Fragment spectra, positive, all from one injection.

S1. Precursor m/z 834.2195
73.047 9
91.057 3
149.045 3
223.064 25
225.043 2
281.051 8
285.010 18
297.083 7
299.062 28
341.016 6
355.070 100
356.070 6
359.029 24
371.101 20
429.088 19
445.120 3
Likely siloxane background ion.

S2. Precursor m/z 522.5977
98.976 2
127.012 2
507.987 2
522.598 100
Ion formula C36H76N+; adduct and structure open.

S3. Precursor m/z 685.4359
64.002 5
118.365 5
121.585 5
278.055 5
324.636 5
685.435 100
Ion formula C42H63NaO4P+; adduct and structure open. This ion alone may not settle the call.

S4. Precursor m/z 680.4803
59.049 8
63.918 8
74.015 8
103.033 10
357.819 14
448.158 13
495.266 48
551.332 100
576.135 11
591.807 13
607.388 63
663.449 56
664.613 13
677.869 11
Best ion formula, uncertain: C42H67NO4P+. This ion alone may not settle the call.

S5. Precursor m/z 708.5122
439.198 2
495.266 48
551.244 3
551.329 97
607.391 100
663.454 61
Mass differences fit C2H7N to 663.454. Tentative formulas, best first: C44H71NO4P+ 0.26.

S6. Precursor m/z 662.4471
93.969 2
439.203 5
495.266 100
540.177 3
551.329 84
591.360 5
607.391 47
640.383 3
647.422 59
Best ion formula, uncertain: C34H64NO11+. This spectrum alone may not be enough to confirm it.

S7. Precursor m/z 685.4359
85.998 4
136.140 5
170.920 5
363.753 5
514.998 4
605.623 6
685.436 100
Ion formula C42H63NaO4P+; adduct and structure open. This ion alone may not settle the call.

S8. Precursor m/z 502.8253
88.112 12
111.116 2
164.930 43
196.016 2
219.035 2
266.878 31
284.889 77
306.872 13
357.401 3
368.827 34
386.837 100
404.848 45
Likely inorganic or metal-containing ion.

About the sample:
Species: Homo sapiens
Instrument: Thermo Q Exactive Orbitrap
This injection: extract: butanol-methanol (1:1); material: LNCaP AI cells; method: positive polarity, reversed-phase C18; chromatography: Reversed phase; Acquity CSH C18 (100 x 2.1mm, 1.7um)
Title: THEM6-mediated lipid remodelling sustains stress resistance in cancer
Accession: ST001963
